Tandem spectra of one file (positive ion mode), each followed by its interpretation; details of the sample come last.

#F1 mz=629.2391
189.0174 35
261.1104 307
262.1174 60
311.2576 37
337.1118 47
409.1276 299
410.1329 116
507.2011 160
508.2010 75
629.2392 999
Tentative composition C34H38NaO10+. Observed at 8.2 min.
Fragment ions: 261.1104 = C13H18NaO4+; 262.1174 = C13H19NaO4+•; 629.2392 = C34H38NaO10+ (precursor)

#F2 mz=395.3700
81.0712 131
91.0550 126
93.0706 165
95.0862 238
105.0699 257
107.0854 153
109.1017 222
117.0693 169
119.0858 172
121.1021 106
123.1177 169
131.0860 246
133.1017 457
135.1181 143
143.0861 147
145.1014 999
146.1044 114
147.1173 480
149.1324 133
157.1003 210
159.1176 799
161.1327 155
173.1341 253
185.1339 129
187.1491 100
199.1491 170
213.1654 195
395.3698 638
Tentative composition C29H47+. Observed at 8.3 min.
Fragment ions: 91.0550 = C7H7+; 93.0706 = C7H9+; 95.0862 = C7H11+; 105.0699 = C8H9+; 107.0854 = C8H11+; 109.1017 = C8H13+; 117.0693 = C9H9+; 119.0858 = C9H11+; 121.1021 = C9H13+; 123.1177 = C9H15+; 131.0860 = C10H11+; 133.1017 = C10H13+; 143.0861 = C11H11+; 145.1014 = C11H13+; 147.1173 = C11H15+; 149.1324 = C11H17+; 159.1176 = C12H15+; 161.1327 = C12H17+; 187.1491 = C14H19+; 199.1491 = C15H19+; 395.3698 = C29H47+ (precursor)
Chance of each structure: Ikshusterol, CCC(CCC(C)C1CCC2C3C(O)C=C4CC(O)CCC4(C)C3CCC12C)C(C)C as [M+H-2H2O]+, p=19%; Stigmast-4-ene-3,6-diol, CCC(CCC(C)C1CCC2C3CC(O)C4=CC(O)CCC4(C)C3CCC12C)C(C)C as [M+H-2H2O]+, p=4%; CCC(CCC(C)C1CCC2C3C=CC4=CC=CCC4(C)C3CCC12C)C(C)C as [M+H]+, p=4%; other, p=73%

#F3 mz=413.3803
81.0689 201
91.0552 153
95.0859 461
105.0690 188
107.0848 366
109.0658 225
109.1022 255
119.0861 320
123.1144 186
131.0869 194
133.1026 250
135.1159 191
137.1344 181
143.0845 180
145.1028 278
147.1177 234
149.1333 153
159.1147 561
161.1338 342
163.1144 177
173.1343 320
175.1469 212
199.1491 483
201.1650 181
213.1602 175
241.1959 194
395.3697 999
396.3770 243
The ion is C29H49O+. Observed at 8.6 min.

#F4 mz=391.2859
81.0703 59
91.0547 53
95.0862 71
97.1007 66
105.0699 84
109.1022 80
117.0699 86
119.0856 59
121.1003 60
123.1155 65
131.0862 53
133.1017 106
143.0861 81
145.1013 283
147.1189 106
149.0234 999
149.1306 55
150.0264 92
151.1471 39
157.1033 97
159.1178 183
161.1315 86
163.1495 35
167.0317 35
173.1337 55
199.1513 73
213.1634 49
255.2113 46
C24H39O4+; most likely C24H38O4 as [M+H]+. No structure assigned. Likely class: Steroids and steroid derivatives. Observed at 9.7 min.
Fragment ions: 81.0703 = C6H9+; 91.0547 = C7H7+; 95.0862 = C7H11+; 97.1007 = C7H13+; 105.0699 = C8H9+; 109.1022 = C8H13+; 117.0699 = C9H9+; 119.0856 = C9H11+; 131.0862 = C10H11+; 133.1017 = C10H13+; 143.0861 = C11H11+; 145.1013 = C11H13+; 149.0234 = C8H5O3+; 159.1178 = C12H15+; 173.1337 = C13H17+; 213.1634 = C16H21+; 255.2113 = C19H27+
Chance of each structure for C24H38O4 [M+H]+: Dioctyl Phthalate, CCCCCCCCOC(=O)c1ccccc1C(=O)OCCCCCCCC, p=28%; other, p=72%

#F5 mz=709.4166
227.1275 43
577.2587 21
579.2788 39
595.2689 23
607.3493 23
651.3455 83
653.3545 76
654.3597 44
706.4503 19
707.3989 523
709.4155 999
Precursor loses C4H8 to 653.3545. Tentative formulas, best first: C38H61O12+ (score 0.53, explains 71%). Top candidate: [M+H]+ of C38H60O12. If C38H61O12+: peaks explained: 653.3545 C34H53O12+, 607.3493 C33H51O10+, 579.2788 C30H43O11+, 227.1275 C12H19O4+. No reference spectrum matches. Observed at 9.8 min.

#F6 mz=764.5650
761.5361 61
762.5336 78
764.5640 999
The ion is C42H79NNaO9+. Another ion of the same compound would help confirm this. Observed at 10.5 min.

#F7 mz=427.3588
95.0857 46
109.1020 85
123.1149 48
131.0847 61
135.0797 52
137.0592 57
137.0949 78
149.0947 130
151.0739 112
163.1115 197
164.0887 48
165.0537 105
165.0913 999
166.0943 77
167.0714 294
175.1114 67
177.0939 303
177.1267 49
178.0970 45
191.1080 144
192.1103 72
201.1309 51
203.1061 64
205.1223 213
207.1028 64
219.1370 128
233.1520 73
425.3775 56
By mass alone: 167.0714 C9H11O3+, 109.1020 C8H13+. No confident formula. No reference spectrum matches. Observed at 10.7 min.

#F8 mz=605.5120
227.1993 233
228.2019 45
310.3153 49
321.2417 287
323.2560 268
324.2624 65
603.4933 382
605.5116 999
The ion is C36H70NaO5+. Another ion of the same compound would help confirm this. Observed at 11.0 min.

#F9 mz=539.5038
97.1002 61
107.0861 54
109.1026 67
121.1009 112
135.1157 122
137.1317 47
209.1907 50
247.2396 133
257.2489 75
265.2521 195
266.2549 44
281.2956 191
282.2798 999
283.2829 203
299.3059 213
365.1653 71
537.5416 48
By mass alone: 121.1009 C9H13+, 107.0861 C8H11+. No confident formula. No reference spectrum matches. Observed at 12.3 min.

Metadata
Sample origin: Homo sapiens
MS platform: maXis
Preparation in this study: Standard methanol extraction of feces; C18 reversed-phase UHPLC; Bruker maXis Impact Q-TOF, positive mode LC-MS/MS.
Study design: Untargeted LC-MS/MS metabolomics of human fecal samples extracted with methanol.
Extract: methanol
Material: feces
Method: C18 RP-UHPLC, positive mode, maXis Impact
Data set: DDW fecal samples
Keywords: human, fecal
